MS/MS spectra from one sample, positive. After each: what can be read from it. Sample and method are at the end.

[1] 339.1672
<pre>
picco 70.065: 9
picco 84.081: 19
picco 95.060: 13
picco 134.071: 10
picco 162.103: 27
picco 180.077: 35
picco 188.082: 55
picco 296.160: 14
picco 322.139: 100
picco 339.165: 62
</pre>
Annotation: Candidate ion formulas, none certain: C15H23N4O5+, score 0.57. The first would be C15H22N4O5 as [M+H]+. Under C15H23N4O5+: peaks explained: 322.139 C15H20N3O5+, 296.160 C14H22N3O4+, 188.082 C10H10N3O+, 180.077 C8H10N3O2+, 162.103 C9H12N3+, 134.071 C7H8N3+, 95.060 C5H7N2+, 84.081 C5H10N+, 70.065 C4H8N+. Elutes at 3.6 min.

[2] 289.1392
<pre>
picco 70.029: 24 C3H4NO+
picco 70.065: 15 C4H8N+
picco 86.096: 100 C5H12N+
picco 88.039: 29 C3H6NO2+
picco 112.075: 15 C6H10NO+
picco 132.102: 30 C6H14NO2+
picco 140.071: 10 C7H10NO2+
picco 158.044: 13 C6H8NO4+
picco 170.096: 12
picco 216.101: 9
</pre>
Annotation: C12H21N2O6+; most likely C12H20N2O6 as [M+H]+. No structure assigned. Class: Carboxylic acids and derivatives. Elutes at 3.7 min.

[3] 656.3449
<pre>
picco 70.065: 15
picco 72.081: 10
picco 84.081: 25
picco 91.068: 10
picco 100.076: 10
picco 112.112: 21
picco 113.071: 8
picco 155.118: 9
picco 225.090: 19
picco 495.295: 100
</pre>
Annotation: Small ions: 155.118 C8H15N2O+, 113.071 C5H9N2O+, 112.112 C7H14N+, 100.076 C5H10NO+, 84.081 C5H10N+, 72.081 C4H10N+, 70.065 C4H8N+. Commonly read as 84.081 (lysine or pipecolate immonium), though other structures fit. Elutes at 3.7 min.

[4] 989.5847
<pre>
picco 84.081: 15 C5H10N+
picco 100.076: 14 C5H10NO+
picco 112.112: 16 C7H14N+
picco 155.118: 11 C8H15N2O+
picco 213.091: 7 C14H13O2+
picco 225.091: 16 C15H13O2+
picco 253.087: 7 C16H13O3+
picco 421.215: 7
picco 466.272: 18
picco 495.296: 100
</pre>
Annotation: C56H77N8O8+; most likely C28H38N4O4 as [2M+H]+. No structure assigned. This ion alone may not settle the call. Elutes at 3.7 min.

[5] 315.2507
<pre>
picco 69.070: 29 C5H9+
picco 81.070: 20 C6H9+
picco 93.070: 16 C7H9+
picco 114.066: 100
picco 121.101: 41
picco 139.112: 37 C9H15O+
picco 149.059: 17
picco 203.127: 60 C10H19O4+
picco 259.190: 30 C14H27O4+
picco 297.112: 17
</pre>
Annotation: [M+H]+ of C18H34O4, probably Dibutyl sebacate, CCCCOC(=O)CCCCCCCCC(=O)OCCCC. Elutes at 3.8 min.
Possible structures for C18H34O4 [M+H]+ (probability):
- Dibutyl sebacate, CCCCOC(=O)CCCCCCCCC(=O)OCCCC 0.78
- 1-O-butyl 10-O-(2-methylpropyl) decanedioate, CCCCOC(=O)CCCCCCCCC(=O)OCC(C)C 0.04
- other 0.18

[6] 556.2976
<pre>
picco 70.065: 51 C4H8N+
picco 72.081: 17 C4H10N+
picco 118.032: 46
picco 130.032: 23
picco 147.058: 100
picco 213.123: 58 C10H17N2O3+
picco 295.125: 63 C9H19N4O7+
picco 296.128: 21
picco 425.188: 36
picco 426.190: 24
</pre>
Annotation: C25H42N5O9+; most likely C25H41N5O9 as [M+H]+. No structure assigned. Class: Polypeptides. Elutes at 4.0 min.
Possible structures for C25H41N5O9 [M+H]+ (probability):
- CC(=O)NC(C(=O)NC(C(=O)NC(C(=O)N1CCCC1C(=O)N1CCCC1C(=O)O)C(C)C)C(C)O)C(C)O (in silico) 0.14
- other 0.86

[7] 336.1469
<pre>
picco 81.070: 26 C6H9+
picco 105.070: 43 C8H9+
picco 119.085: 22 C9H11+
picco 121.101: 22
picco 126.022: 42 C2H8NO3S+
picco 147.117: 88 C11H15+
picco 165.127: 21 C11H17O+
picco 193.122: 100 C12H17O2+
picco 318.136: 59 C14H24NO5S+
picco 336.148: 19 C14H26NO6S+ (precursor)
</pre>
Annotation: Tentative composition C14H26NO6S+. Elutes at 4.5 min.

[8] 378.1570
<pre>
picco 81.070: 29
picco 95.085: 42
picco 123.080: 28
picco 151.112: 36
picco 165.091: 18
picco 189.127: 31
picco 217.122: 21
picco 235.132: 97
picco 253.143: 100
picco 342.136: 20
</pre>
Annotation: Candidate ion formulas, none certain: C16H28NO7S+, score 0.78. Under C16H28NO7S+: fragment formulas: 342.136 C16H24NO5S+, 253.143 C14H21O4+, 235.132 C14H19O3+, 217.122 C14H17O2+, 189.127 C13H17O+, 165.091 C10H13O2+, 151.112 C10H15O+, 123.080 C8H11O+, 95.085 C7H11+, 81.070 C6H9+. Losses from the precursor: 2 H2O to 342.136. Elutes at 4.5 min.

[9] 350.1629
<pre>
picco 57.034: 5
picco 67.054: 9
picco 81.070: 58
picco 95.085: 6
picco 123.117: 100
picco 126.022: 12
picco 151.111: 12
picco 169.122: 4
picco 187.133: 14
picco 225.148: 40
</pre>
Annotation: Candidate ion formulas, none certain: C15H28NO6S+, score 0.83; C17H25N3O3P+, score 0.17. The first would be C15H27NO6S as [M+H]+. Under C15H28NO6S+: main product ions: 225.148 C13H21O3+, 187.133 C10H19O3+, 169.122 C10H17O2+, 151.111 C10H15O+, 126.022 C2H8NO3S+, 123.117 C9H15+, 95.085 C7H11+, 81.070 C6H9+, 67.054 C5H7+, 57.034 C3H5O+. Elutes at 4.6 min.

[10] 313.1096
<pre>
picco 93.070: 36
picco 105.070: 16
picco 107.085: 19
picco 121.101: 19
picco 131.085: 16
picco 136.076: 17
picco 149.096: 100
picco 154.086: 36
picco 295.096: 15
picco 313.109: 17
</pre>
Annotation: Candidate ion formulas, none certain: C17H18N2O2P+, score 0.48. Small ions: 149.096 C10H13O+, 131.085 C10H11+, 107.085 C8H11+, 105.070 C8H9+, 93.070 C7H9+. Elutes at 4.6 min.

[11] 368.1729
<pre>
picco 81.070: 13 C6H9+
picco 93.070: 12 C7H9+
picco 107.085: 13 C8H11+
picco 123.044: 13 C7H7O2+
picco 123.080: 14 C8H11O+
picco 215.143: 48 C15H19O+
picco 233.153: 100 C15H21O2+
picco 251.164: 25 C15H23O3+
picco 315.126: 92 C18H20ClN2O+
picco 333.136: 33 C18H22ClN2O2+
</pre>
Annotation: Tentative composition C18H27ClN3O3+. Elutes at 4.7 min.

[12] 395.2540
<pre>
picco 81.070: 26 C6H9+
picco 84.081: 100 C5H10N+
picco 93.070: 49 C7H9+
picco 121.065: 40 C8H9O+
picco 121.101: 31
picco 175.075: 28 C11H11O2+
picco 231.137: 29 C15H19O2+
picco 359.231: 37 C21H31N2O3+
picco 377.240: 45
picco 395.252: 43 C21H35N2O5+ (precursor)
</pre>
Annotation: Tentative composition C21H35N2O5+. Elutes at 4.8 min.
Possible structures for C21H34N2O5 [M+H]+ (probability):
- CC(=CC(=O)NC(CCCCN)C(=O)O)CCC1(O)C(C)=CC(=O)CC1(C)C 0.08
- C=C(C(=O)NC(CCCCN)C(=O)O)C1CCC(C)C23CCC(C)(OC2C1)O3 (in silico) 0.04
- other 0.88

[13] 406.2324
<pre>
picco 93.070: 28 C7H9+
picco 107.086: 25 C8H11+
picco 110.071: 100 C5H8N3+
picco 121.065: 85 C8H9O+
picco 149.060: 23 C9H9O2+
picco 156.077: 25 C6H10N3O2+
picco 161.060: 22 C10H9O2+
picco 360.227: 31 C20H30N3O3+
picco 371.111: 44
picco 406.232: 88 C21H32N3O5+ (precursor)
</pre>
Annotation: Tentative composition C21H32N3O5+. Elutes at 4.8 min.

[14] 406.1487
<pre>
picco 81.070: 21 C6H9+
picco 93.070: 27 C7H9+
picco 95.085: 26 C7H11+
picco 110.071: 100
picco 121.065: 75 C8H9O+
picco 149.060: 25 C9H9O2+
picco 156.077: 21
picco 161.059: 19 C10H9O2+
picco 360.227: 21
picco 371.112: 40 C20H19O7+
</pre>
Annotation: C20H24NO8+; most likely C20H20O8 as [M+NH4]+. No structure assigned. This scan alone may not settle the call. Elutes at 4.8 min.
Possible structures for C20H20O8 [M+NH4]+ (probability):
- COc1cc(C2Oc3c(OC)cc(CCC(=O)O)cc3C2C(=O)O)ccc1O (in silico) 0.08
- COc1cc(C2C(C(=O)O)C(c3ccc(O)c(OC)c3)C2C(=O)O)ccc1O 0.06
- other 0.86

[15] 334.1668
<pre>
picco 57.034: 43 C3H5O+
picco 93.070: 34 C7H9+
picco 107.085: 41 C8H11+
picco 109.101: 51 C8H13+
picco 126.022: 29 C2H8NO3S+
picco 135.117: 41 C10H15+
picco 137.096: 28 C9H13O+
picco 191.143: 59 C13H19O+
picco 209.153: 100 C13H21O2+
picco 334.168: 71 C15H28NO5S+ (precursor)
</pre>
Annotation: C15H28NO5S+; most likely C15H27NO5S as [M+H]+. No structure assigned. Elutes at 4.8 min.

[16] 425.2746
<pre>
picco 67.054: 6 C5H7+
picco 70.065: 17 C4H8N+
picco 81.070: 9 C6H9+
picco 93.070: 13 C7H9+
picco 95.085: 14 C7H11+
picco 107.085: 7 C8H11+
picco 109.101: 8 C8H13+
picco 121.065: 30 C8H9O+
picco 215.143: 10 C15H19O+
picco 425.275: 100 C21H37N4O5+ (precursor)
</pre>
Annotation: Tentative composition C21H37N4O5+. This ion alone may not settle the call. Elutes at 4.9 min.

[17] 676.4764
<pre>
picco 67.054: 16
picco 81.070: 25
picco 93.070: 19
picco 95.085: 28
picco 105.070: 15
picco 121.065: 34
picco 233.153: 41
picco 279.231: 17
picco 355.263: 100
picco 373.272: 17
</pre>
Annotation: Candidate ion formulas, none certain: C39H66NO8+, score 0.78. Under C39H66NO8+: peaks explained: 373.272 C24H37O3+, 355.263 C24H35O2+, 279.231 C18H31O2+, 233.153 C15H21O2+, 121.065 C8H9O+, 105.070 C8H9+, 95.085 C7H11+, 93.070 C7H9+, 81.070 C6H9+, 67.054 C5H7+. Elutes at 7.9 min.

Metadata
Source: Mus musculus
MS platform: Q Exactive
Preparation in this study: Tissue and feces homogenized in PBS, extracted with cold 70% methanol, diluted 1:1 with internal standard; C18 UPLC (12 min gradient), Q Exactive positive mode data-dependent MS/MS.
Sample: material: feces; genotype: Baat knockout; extract: 70% methanol
Data set: BAAT knockout mouse metabolome
